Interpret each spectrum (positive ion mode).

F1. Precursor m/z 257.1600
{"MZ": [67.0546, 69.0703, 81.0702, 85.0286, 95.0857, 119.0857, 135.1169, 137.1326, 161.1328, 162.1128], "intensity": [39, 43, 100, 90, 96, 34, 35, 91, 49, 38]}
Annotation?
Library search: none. Formula candidates: C11H21N4O3+, score 0.11. By mass alone: 162.1128 C7H16NO3+. Retention 238 s.

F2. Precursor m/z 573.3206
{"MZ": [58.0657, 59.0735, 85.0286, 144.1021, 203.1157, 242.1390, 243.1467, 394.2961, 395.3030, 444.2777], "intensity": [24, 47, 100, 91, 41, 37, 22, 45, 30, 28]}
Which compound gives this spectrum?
Best ion formula, uncertain: C28H49N2O8S+. Estimated probability 0.72. Retention 243 s.
Annotated peaks: m/z 58.0657 C3H8N+ | m/z 85.0286 C4H5O2+ | m/z 144.1021 C7H14NO2+ | m/z 242.1390 C12H20NO4+ | m/z 394.2961 C23H40NO4+ (loss of C5H9NO4S) | m/z 395.3030 C23H41NO4+• | m/z 444.2777 C23H42NO5S+ (loss of C5H7NO3)

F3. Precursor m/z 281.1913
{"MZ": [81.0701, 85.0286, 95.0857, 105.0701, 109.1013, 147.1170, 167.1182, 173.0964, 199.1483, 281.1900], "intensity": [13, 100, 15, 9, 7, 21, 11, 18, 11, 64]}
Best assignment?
Best ion formula, uncertain: C20H25O+. Another ion of the same compound would help confirm this. Retention 243 s.

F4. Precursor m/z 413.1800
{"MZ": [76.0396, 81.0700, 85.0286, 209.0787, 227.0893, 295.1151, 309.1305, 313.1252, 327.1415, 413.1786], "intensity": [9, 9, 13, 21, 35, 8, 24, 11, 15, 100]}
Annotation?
Likely formula C18H30O9 ([M+Na]+, ion C18H30NaO9+). Estimated probability 0.87. Retention 228 s.
Annotated peaks: m/z 81.0700 C6H9+ | m/z 85.0286 C4H5O2+ | m/z 209.0787 C9H14NaO4+ | m/z 227.0893 C9H16NaO5+ (loss of C9H14O4) | m/z 295.1151 C13H20NaO6+ (loss of C5H10O3) | m/z 309.1305 C14H22NaO6+ (loss of C4H8O3) | m/z 313.1252 C13H22NaO7+ (loss of C5H8O2) | m/z 327.1415 C14H24NaO7+ (loss of C4H6O2) | m/z 413.1786 C18H30NaO9+ precursor

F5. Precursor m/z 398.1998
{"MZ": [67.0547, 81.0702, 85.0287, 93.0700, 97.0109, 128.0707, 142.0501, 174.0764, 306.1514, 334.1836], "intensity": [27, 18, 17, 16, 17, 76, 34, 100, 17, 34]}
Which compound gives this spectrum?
Best ion formula, uncertain: C20H32NO5S+. Estimated probability 0.89. Retention 231 s.
Annotated peaks: m/z 67.0547 C5H7+ | m/z 81.0702 C6H9+ | m/z 85.0287 C4H5O2+ | m/z 93.0700 C7H9+ | m/z 97.0109 C5H5S+ | m/z 128.0707 C6H10NO2+ | m/z 142.0501 C6H8NO3+ | m/z 174.0764 C7H12NO4+ | m/z 306.1514 C17H24NO2S+ (loss of C3H8O3) | m/z 334.1836 C19H28NO2S+ (loss of CH2O2 + H2O)

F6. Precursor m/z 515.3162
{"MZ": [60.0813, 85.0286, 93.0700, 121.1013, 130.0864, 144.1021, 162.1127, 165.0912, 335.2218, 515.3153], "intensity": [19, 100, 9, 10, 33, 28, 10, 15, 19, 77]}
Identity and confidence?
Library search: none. Formula candidates: C26H47N2O6S+, score 0.25. By mass alone: 162.1127 C7H16NO3+, 144.1021 C7H14NO2+, 130.0864 C6H12NO2+, 121.1013 C9H13+, 93.0700 C7H9+, 85.0286 C4H5O2+, 60.0813 C3H10N+. Often a marker: 85.0286 (the acylcarnitine marker); isomers are possible. Retention 239 s.

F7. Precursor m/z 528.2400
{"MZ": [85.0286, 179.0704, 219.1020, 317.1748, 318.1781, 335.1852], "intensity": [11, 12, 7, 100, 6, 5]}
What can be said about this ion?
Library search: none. Formula candidates: C20H38N3O13+, score 0.59. If C20H38N3O13+: fragments: 335.1852 C19H27O5+, 317.1748 C19H25O4+, 219.1020 C13H15O3+, 179.0704 C10H11O3+, 85.0286 C4H5O2+. Retention 234 s.

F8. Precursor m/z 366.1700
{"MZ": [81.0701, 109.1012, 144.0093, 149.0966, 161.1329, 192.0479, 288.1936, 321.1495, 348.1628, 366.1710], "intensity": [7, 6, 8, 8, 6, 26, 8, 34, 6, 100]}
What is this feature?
Best ion formula, uncertain: C17H29NNaO4S+. Another ion of the same compound would help confirm this. Estimated probability 0.80. Retention 238 s.
Annotated peaks: m/z 81.0701 C6H9+ | m/z 109.1012 C8H13+ | m/z 144.0093 C3H7NNaO2S+ | m/z 149.0966 C10H13O+ | m/z 161.1329 C12H17+ | m/z 192.0479 C10H10NOS+ (loss of C7H19NaO3) | m/z 288.1936 C16H27NNaO2+ (loss of CH2O2S) | m/z 321.1495 C16H26NaO3S+ (loss of CH3NO) | m/z 366.1710 C17H29NNaO4S+ precursor

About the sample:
Organism or sample type: Homo sapiens
Mass spectrometer: Q Exactive
Study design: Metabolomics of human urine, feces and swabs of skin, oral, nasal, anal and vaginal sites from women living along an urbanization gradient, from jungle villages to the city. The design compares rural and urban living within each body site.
Clinical group: healthy
Material: urine
Extract: methanol
Method: C18 positive ESI, Q Exactive
Data set: Amerindians UrbanizationGradient
Tags: feces, urine, skin, urban
